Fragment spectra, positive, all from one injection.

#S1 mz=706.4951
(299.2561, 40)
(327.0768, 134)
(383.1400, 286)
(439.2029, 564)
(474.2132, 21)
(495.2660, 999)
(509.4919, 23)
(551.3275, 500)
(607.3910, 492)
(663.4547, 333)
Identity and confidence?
Ranked ion formulas (unconfirmed): C46H64N3O3+ 0.09. Observed at 795 s.

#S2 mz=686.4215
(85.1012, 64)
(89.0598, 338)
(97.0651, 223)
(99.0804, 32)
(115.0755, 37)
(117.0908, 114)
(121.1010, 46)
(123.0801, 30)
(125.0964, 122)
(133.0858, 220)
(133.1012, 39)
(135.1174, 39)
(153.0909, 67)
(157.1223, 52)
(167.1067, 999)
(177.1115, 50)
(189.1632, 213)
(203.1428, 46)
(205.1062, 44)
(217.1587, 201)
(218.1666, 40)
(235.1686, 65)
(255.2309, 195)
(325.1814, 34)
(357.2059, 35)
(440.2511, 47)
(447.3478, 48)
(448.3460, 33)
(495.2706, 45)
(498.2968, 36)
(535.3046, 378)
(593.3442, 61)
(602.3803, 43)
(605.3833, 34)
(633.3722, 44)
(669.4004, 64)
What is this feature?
By mass alone: 125.0964 C8H13O+, 97.0651 C6H9O+, 89.0598 C4H9O2+, 85.1012 C6H13+. Often a marker: 89.0598 (polyethylene glycol unit); isomers are possible. Observed at 780 s.

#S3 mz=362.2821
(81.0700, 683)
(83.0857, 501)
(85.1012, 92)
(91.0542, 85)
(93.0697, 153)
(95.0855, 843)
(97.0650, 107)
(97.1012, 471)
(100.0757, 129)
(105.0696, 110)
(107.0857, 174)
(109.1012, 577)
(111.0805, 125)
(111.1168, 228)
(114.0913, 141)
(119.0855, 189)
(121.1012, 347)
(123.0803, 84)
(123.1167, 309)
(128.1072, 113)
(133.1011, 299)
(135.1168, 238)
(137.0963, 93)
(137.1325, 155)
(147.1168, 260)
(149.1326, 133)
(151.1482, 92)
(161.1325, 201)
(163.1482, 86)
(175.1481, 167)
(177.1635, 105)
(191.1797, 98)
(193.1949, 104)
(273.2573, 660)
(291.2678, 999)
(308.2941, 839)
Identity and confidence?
By mass alone: 163.1482 C12H19+, 161.1325 C12H17+, 151.1482 C11H19+, 149.1326 C11H17+, 147.1168 C11H15+, 137.1325 C10H17+, 137.0963 C9H13O+, 135.1168 C10H15+, 133.1011 C10H13+, 128.1072 C7H14NO+, 123.1167 C9H15+, 121.1012 C9H13+, 119.0855 C9H11+, 111.1168 C8H15+, 111.0805 C7H11O+, 109.1012 C8H13+, 107.0857 C8H11+, 105.0696 C8H9+, 97.1012 C7H13+, 97.0650 C6H9O+, 95.0855 C7H11+, 93.0697 C7H9+, 91.0542 C7H7+, 85.1012 C6H13+, 83.0857 C6H11+, 81.0700 C6H9+. Observed at 766 s.

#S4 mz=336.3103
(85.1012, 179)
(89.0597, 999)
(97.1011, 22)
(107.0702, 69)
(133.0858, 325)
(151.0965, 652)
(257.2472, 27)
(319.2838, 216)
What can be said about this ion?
[M+NH4]+ of C18H38O4; probably Triethylene Glycol Monododecyl Ether, CCCCCCCCCCCCOCCOCCOCCO or a near isomer. Class: Organooxygen compounds. Confidence 0.72. Observed at 774 s.
Fragment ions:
85.1012: C6H13+
107.0702: C4H11O3+
151.0965: C6H15O4+
319.2838: C18H39O4+ loss of NH3
Ranked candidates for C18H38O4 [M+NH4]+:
Triethylene Glycol Monododecyl Ether, CCCCCCCCCCCCOCCOCCOCCO (72%)
2-[2-[2-(10-methylundecoxy)ethoxy]ethoxy]ethanol, CC(C)CCCCCCCCCOCCOCCOCCO (6%)
2-[2-[2-(3-methylundecoxy)ethoxy]ethoxy]ethanol, CCCCCCCCC(C)CCOCCOCCOCCO (5%)
2-[2-[2-(9-methylundecoxy)ethoxy]ethoxy]ethanol, CCC(C)CCCCCCCCOCCOCCOCCO (4%)
2-[2-[2-(5-methylundecoxy)ethoxy]ethoxy]ethanol, CCCCCCC(C)CCCCOCCOCCOCCO (3%)
something else (10%)

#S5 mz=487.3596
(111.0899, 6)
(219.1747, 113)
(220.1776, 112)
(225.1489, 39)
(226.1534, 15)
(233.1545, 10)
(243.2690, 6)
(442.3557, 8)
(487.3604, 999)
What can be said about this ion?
C25H52NaO7+; most likely C25H52O7 as [M+Na]+. No structure assigned. Another ion of the same compound would help confirm this. Confidence 0.84. Observed at 783 s.
Fragment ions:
219.1747: C15H23O+
225.1489: C13H21O3+
233.1545: C15H21O2+
243.2690: C16H35O+
487.3604: C25H52NaO7+ (precursor)

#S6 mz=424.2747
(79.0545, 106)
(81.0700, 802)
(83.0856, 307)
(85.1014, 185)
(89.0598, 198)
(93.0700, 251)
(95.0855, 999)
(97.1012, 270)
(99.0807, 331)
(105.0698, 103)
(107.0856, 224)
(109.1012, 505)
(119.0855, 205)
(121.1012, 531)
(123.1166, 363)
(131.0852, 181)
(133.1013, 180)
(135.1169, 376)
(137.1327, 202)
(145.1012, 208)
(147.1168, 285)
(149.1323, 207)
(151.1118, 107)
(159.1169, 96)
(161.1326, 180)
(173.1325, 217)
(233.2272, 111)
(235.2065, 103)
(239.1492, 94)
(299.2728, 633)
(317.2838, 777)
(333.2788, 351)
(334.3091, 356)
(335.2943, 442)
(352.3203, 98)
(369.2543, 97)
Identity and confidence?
By mass alone: 173.1325 C13H17+, 161.1326 C12H17+, 159.1169 C12H15+, 151.1118 C10H15O+, 149.1323 C11H17+, 147.1168 C11H15+, 145.1012 C11H13+, 137.1327 C10H17+, 135.1169 C10H15+, 133.1013 C10H13+, 131.0852 C10H11+, 123.1166 C9H15+, 121.1012 C9H13+, 119.0855 C9H11+, 109.1012 C8H13+, 107.0856 C8H11+, 105.0698 C8H9+, 99.0807 C6H11O+, 97.1012 C7H13+, 95.0855 C7H11+, 93.0700 C7H9+, 89.0598 C4H9O2+, 85.1014 C6H13+, 83.0856 C6H11+, 81.0700 C6H9+, 79.0545 C6H7+. Often a marker: 89.0598 (polyethylene glycol unit); isomers are possible. Observed at 785 s.

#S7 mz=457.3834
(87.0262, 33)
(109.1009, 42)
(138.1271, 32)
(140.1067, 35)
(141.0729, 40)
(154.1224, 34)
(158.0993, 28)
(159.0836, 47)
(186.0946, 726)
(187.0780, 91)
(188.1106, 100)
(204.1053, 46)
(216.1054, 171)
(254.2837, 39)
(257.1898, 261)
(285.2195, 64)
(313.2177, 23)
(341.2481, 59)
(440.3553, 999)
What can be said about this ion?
Tentative composition C26H53N2O2S+. Confidence 0.58. Observed at 784 s.
Fragment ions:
109.1009: C8H13+
159.0836: C8H15OS+
186.0946: C9H16NOS+
187.0780: C9H15O2S+
188.1106: C9H18NOS+
204.1053: C9H18NO2S+
216.1054: C10H18NO2S+
440.3553: C26H50NO2S+ loss of NH3

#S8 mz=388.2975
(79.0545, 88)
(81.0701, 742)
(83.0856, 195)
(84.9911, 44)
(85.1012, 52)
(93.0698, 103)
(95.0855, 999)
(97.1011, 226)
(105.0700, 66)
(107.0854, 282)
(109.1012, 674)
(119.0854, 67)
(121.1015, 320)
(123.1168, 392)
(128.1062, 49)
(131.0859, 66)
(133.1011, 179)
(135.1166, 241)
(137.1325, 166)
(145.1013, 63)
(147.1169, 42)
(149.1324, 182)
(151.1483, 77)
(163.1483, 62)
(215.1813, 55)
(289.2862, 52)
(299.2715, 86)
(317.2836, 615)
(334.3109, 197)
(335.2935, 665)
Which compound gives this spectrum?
By mass alone: 163.1483 C12H19+, 151.1483 C11H19+, 149.1324 C11H17+, 145.1013 C11H13+, 137.1325 C10H17+, 135.1166 C10H15+, 133.1011 C10H13+, 131.0859 C10H11+, 123.1168 C9H15+, 121.1015 C9H13+, 119.0854 C9H11+, 109.1012 C8H13+, 107.0854 C8H11+, 105.0700 C8H9+, 97.1011 C7H13+, 95.0855 C7H11+, 93.0698 C7H9+, 85.1012 C6H13+, 83.0856 C6H11+, 81.0701 C6H9+, 79.0545 C6H7+. Ranked ion formulas (unconfirmed): C21H43NO3P+ 0.12. Observed at 781 s.
